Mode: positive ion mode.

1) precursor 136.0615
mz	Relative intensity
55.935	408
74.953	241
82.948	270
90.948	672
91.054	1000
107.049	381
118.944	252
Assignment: Ion formula probably C5H6N5+. Possibly formed in the source. Retention time: 28.9 min. Collision energy 30.

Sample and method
Organism or sample type: Homo sapiens
MS platform: Agilent 6545 QTOF
Run details: extract: 80% methanol; genotype: KDM2B knockdown (shKDM2B); material: breast cancer cells; strain: MDA-MB-231; chromatography: Reversed phase; Agilent InfityLab Poroshell 120 SB-C18 (100 x 2.1mm, 2.7um)
Project: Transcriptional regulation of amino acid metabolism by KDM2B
